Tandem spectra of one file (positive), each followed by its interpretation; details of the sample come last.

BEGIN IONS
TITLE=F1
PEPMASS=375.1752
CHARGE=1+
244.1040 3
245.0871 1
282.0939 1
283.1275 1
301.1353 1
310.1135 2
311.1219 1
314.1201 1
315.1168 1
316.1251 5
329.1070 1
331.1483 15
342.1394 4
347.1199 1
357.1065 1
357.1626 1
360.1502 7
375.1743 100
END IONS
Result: Ion C16H27N2O8+, likely [M+H]+ of C16H26N2O8; structure open. A better scan would help confirm this. (p = 0.83). It comes off at 1.1 min.
Peak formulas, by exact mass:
244.1040 = C10H16N2O5+•
310.1135 = C14H18N2O6+•
311.1219 = C14H19N2O6+ loss of C2H8O2
314.1201 = C14H20NO7+ loss of C2H7NO
315.1168 = C13H19N2O7+ loss of C3H8O
316.1251 = C13H20N2O7+•
331.1483 = C14H23N2O7+ loss of C2H4O
342.1394 = C15H22N2O7+•
357.1626 = C16H25N2O7+ loss of H2O
360.1502 = C15H24N2O8+•
375.1743 = C16H27N2O8+ (precursor)

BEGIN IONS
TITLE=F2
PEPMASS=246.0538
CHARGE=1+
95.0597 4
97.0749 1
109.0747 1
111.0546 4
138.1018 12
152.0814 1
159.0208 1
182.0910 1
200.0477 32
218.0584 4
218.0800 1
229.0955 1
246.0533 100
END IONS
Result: Neutral losses: CO to 218.0584, CH2O2 to 200.0477. Tentative formulas, best first: C8H12N3O4S+ (score 0.77, explains 85%). Top candidate: [M+H]+ of C8H11N3O4S. Under C8H12N3O4S+: fragment formulas: 218.0584 C7H12N3O3S+, 200.0477 C7H10N3O2S+, 152.0814 C7H10N3O+, 138.1018 C7H12N3+, 111.0546 C5H7N2O+, 95.0597 C5H7N2+. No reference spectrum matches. It comes off at 1.2 min.

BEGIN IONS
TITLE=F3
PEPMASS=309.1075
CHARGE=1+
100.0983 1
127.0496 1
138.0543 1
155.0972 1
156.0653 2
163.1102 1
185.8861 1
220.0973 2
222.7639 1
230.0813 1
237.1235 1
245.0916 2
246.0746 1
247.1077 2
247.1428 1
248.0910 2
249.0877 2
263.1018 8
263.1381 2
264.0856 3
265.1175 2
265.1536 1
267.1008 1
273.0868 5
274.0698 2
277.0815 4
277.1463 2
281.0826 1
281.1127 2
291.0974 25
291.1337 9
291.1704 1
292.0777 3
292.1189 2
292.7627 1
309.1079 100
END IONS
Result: Neutral losses: CH4O to 277.0815, CH3NO to 264.0856, CH2O2 to 263.1018. No formula scored well. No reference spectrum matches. It comes off at 1.2 min.

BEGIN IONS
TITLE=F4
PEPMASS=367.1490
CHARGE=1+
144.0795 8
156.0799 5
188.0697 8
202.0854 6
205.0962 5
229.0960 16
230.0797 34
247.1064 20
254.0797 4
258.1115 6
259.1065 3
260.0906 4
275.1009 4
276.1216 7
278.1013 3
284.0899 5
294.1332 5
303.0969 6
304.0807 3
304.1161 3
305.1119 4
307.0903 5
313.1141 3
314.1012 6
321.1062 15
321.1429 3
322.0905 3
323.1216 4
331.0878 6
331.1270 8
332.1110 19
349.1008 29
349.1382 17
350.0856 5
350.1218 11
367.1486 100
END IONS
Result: [M+H]+ of C17H22N2O7; best candidate, uncertain: Tryptophan 2-C-mannoside, NC(Cc1c(C2OC(CO)C(O)C(O)C2O)[nH]c2ccccc12)C(=O)O. (p = 0.59). It comes off at 1.2 min.
Peak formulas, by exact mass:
144.0795 = C10H10N+
156.0799 = C11H10N+
188.0697 = C11H10NO2+
202.0854 = C12H12NO2+
205.0962 = C11H13N2O2+
229.0960 = C13H13N2O2+
230.0797 = C13H12NO3+
247.1064 = C13H15N2O3+
254.0797 = C15H12NO3+
258.1115 = C15H16NO3+
259.1065 = C14H15N2O3+
260.0906 = C14H14NO4+
275.1009 = C14H15N2O4+ loss of C3H8O3
276.1216 = C15H18NO4+ loss of C2H5NO3
278.1013 = C14H16NO5+ loss of C3H7NO2
284.0899 = C16H14NO4+ loss of CH9NO3
304.1161 = C16H18NO5+ loss of CH5NO2
305.1119 = C15H17N2O5+ loss of C2H6O2
307.0903 = C14H15N2O6+ loss of C3H8O
313.1141 = C14H19NO7+•
321.1062 = C15H17N2O6+ loss of C2H6O
321.1429 = C16H21N2O5+ loss of CH2O2
322.0905 = C15H16NO7+ loss of C2H7N
323.1216 = C15H19N2O6+ loss of C2H4O
331.1270 = C17H19N2O5+ loss of 2 H2O
332.1110 = C17H18NO6+ loss of H2O + NH3
349.1382 = C17H21N2O6+ loss of H2O
350.1218 = C17H20NO7+ loss of NH3
367.1486 = C17H23N2O7+ (precursor)
Ranked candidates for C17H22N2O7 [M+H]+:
Tryptophan 2-C-mannoside, NC(Cc1c(C2OC(CO)C(O)C(O)C2O)[nH]c2ccccc12)C(=O)O 0.59
O=C(O)C1Cc2c([nH]c3ccccc23)C(C(O)C(O)C(O)C(O)CO)N1 0.10
1-beta-D-Glucopyranosyl-L-tryptophan, NC(Cc1cn(C2OC(CO)C(O)C(O)C2O)c2ccccc12)C(=O)O 0.06
something else 0.25

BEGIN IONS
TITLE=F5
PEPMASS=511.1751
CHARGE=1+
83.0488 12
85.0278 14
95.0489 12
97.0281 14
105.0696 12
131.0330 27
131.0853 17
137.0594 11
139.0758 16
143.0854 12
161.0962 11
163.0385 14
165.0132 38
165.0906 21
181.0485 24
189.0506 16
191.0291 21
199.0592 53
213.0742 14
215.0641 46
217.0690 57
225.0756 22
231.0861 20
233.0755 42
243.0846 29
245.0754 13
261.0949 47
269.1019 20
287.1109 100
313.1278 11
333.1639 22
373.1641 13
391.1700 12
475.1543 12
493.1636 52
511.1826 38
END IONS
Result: Neutral losses: H2O to 493.1636. Fragments with one fitting formula: 131.0330 C5H7O4+, 105.0696 C8H9+, 97.0281 C5H5O2+, 95.0489 C6H7O+, 85.0278 C4H5O2+, 83.0488 C5H7O+. No formula scored well. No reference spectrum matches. It comes off at 1.3 min.

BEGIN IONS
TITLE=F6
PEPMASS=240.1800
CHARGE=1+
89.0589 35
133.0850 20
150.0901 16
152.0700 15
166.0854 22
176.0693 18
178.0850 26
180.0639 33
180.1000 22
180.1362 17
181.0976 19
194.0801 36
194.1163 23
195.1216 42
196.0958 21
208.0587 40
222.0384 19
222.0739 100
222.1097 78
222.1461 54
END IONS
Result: Tentative composition C10H26NO5+. It comes off at 1.3 min.

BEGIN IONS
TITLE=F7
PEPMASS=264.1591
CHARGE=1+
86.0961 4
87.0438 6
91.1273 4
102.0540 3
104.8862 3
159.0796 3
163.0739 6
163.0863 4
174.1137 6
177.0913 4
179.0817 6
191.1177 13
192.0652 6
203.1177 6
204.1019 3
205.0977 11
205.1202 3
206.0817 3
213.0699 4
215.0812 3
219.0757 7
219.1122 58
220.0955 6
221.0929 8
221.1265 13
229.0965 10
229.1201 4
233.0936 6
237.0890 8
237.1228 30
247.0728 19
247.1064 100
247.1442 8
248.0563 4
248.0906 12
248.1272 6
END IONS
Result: Likely calcium adduct ion: CaC9H26N3O3+. (p = 0.52). It comes off at 1.4 min.

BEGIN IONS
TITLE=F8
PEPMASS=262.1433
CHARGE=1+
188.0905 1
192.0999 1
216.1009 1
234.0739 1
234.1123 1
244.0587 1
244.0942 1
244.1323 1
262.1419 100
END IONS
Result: The ion is C15H20NO3+. A better scan would help confirm this. It comes off at 1.4 min.

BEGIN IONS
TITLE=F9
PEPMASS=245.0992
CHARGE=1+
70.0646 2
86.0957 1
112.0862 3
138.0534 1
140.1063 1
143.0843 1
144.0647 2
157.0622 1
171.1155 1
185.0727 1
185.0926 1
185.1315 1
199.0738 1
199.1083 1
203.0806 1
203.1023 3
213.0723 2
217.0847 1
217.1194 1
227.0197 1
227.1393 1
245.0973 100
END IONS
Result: Neutral losses: CH4O to 213.0723. Fragments with one fitting formula: 171.1155 C13H15+, 143.0843 C11H11+, 140.1063 C8H14NO+, 112.0862 C5H10N3+, 86.0957 C5H12N+, 70.0646 C4H8N+. No formula scored well. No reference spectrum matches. It comes off at 1.4 min.

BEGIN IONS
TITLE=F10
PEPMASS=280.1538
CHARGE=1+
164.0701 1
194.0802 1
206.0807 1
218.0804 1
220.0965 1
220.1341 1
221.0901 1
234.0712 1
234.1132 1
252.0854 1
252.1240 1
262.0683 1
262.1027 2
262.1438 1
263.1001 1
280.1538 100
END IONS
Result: Tentative composition C15H22NO4+. Another ion of the same compound would help confirm this. It comes off at 1.4 min.

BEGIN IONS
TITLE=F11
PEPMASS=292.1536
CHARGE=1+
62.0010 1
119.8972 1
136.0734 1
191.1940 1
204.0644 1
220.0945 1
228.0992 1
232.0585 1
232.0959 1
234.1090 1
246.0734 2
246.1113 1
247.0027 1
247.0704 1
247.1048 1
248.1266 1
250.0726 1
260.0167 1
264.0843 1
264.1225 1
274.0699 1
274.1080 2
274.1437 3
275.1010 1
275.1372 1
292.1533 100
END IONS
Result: Tentative composition C16H22NO4+. It comes off at 1.6 min.

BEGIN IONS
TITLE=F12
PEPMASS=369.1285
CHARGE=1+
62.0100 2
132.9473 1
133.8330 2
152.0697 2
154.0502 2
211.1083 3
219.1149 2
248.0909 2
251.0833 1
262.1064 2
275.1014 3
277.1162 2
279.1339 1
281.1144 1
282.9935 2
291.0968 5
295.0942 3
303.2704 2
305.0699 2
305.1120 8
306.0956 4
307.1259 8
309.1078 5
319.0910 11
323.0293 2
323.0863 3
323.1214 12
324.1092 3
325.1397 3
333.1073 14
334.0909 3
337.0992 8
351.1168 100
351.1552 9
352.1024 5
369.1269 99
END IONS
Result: Ion C16H21N2O8+, likely [M+H]+ of C16H20N2O8; structure open. (p = 0.84). It comes off at 1.6 min.
Peak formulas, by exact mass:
305.1120 = C15H17N2O5+ loss of CH2O2 + H2O
306.0956 = C15H16NO6+ loss of CH5NO2
307.1259 = C15H19N2O5+ loss of CH2O3
319.0910 = C15H15N2O6+ loss of CH6O2
323.1214 = C15H19N2O6+ loss of CH2O2
337.0992 = C15H17N2O7+ loss of CH4O
351.1168 = C16H19N2O7+ loss of H2O
369.1269 = C16H21N2O8+ (precursor)

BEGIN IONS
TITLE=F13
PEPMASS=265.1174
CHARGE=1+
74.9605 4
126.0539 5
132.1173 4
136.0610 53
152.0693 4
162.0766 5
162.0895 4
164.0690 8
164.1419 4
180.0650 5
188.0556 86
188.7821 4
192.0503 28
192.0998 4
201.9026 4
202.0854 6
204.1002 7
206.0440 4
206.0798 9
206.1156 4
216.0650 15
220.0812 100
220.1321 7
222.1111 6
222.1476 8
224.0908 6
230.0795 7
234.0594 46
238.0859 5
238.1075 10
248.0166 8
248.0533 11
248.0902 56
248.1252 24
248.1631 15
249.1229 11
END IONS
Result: Tentative composition C13H17N2O4+. Some main peaks are unassigned, so the spectrum may be mixed. It comes off at 1.6 min.

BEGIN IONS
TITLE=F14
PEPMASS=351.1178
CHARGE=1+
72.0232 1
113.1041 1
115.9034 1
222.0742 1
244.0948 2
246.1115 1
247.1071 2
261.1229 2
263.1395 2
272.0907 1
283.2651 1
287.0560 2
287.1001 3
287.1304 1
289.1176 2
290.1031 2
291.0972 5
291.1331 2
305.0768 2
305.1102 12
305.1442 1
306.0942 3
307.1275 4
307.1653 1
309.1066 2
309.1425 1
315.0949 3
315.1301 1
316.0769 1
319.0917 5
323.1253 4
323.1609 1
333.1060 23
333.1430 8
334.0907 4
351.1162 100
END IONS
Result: Tentative composition C16H19N2O7+. Another ion of the same compound would help confirm this. (p = 0.90). It comes off at 1.6 min.
Peak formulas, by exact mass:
222.0742 = C11H12NO4+
244.0948 = C14H14NO3+
246.1115 = C14H16NO3+
272.0907 = C15H14NO4+ loss of CH5NO3
287.1001 = C15H15N2O4+ loss of CH2O2 + H2O
305.1102 = C15H17N2O5+ loss of CH2O2
306.0942 = C15H16NO6+ loss of CH3NO
307.1275 = C15H19N2O5+ loss of CO2
309.1066 = C14H17N2O6+ loss of C2H2O
315.0949 = C16H15N2O5+ loss of 2 H2O
333.1060 = C16H17N2O6+ loss of H2O
334.0907 = C16H16NO7+ loss of NH3
351.1162 = C16H19N2O7+ (precursor)

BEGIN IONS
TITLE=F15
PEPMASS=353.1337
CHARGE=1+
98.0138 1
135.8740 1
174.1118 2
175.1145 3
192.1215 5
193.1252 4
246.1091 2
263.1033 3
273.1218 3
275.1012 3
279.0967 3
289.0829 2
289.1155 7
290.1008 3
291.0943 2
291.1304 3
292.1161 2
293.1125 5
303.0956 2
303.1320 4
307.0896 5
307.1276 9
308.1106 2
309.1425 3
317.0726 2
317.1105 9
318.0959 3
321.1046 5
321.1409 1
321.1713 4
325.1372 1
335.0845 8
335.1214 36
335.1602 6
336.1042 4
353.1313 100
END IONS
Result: Tentative composition C16H21N2O7+. A better scan would help confirm this. (p = 0.76). It comes off at 1.6 min.
Peak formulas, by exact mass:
174.1118 = C8H16NO3+
273.1218 = C15H17N2O3+ loss of CH4O4
275.1012 = C14H15N2O4+ loss of C2H6O3
289.1155 = C15H17N2O4+ loss of CH2O2 + H2O
290.1008 = C15H16NO5+ loss of CH5NO2
291.0943 = C14H15N2O5+ loss of C2H6O2
292.1161 = C15H18NO5+ loss of CH3NO2
303.0956 = C15H15N2O5+ loss of CH6O2
307.0896 = C14H15N2O6+ loss of C2H6O
307.1276 = C15H19N2O5+ loss of CH2O2
308.1106 = C15H18NO6+ loss of CH3NO
309.1425 = C15H21N2O5+ loss of CO2
317.1105 = C16H17N2O5+ loss of 2 H2O
318.0959 = C16H16NO6+ loss of H2O + NH3
321.1046 = C15H17N2O6+ loss of CH4O
335.1214 = C16H19N2O6+ loss of H2O
336.1042 = C16H18NO7+ loss of NH3
353.1313 = C16H21N2O7+ (precursor)

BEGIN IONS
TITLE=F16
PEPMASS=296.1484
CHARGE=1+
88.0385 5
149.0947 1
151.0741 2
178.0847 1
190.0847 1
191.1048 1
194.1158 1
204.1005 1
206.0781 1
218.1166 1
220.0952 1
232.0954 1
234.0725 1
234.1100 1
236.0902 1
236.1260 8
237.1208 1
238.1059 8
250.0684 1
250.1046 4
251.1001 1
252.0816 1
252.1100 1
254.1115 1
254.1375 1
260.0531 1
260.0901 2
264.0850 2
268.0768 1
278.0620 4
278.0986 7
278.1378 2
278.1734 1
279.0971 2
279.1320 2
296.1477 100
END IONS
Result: Tentative composition C15H22NO5+. (p = 0.82). It comes off at 1.7 min.
Peak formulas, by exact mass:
88.0385 = C3H6NO2+
149.0947 = C10H13O+
151.0741 = C9H11O2+
178.0847 = C10H12NO2+
190.0847 = C11H12NO2+
191.1048 = C12H15O2+
194.1158 = C11H16NO2+
204.1005 = C12H14NO2+ loss of C3H8O3
218.1166 = C13H16NO2+ loss of C2H6O3
220.0952 = C12H14NO3+ loss of C3H8O2
232.0954 = C13H14NO3+ loss of C2H8O2
234.1100 = C13H16NO3+ loss of C2H6O2
236.0902 = C12H14NO4+ loss of C3H8O
236.1260 = C13H18NO3+ loss of C2H4O2
238.1059 = C12H16NO4+ loss of C3H6O
250.1046 = C13H16NO4+ loss of C2H6O
254.1375 = C13H20NO4+ loss of C2H2O
296.1477 = C15H22NO5+ (precursor)

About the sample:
Source given for the study: environmental samples
Mass spectrometer: LTQ Orbitrap Elite
Study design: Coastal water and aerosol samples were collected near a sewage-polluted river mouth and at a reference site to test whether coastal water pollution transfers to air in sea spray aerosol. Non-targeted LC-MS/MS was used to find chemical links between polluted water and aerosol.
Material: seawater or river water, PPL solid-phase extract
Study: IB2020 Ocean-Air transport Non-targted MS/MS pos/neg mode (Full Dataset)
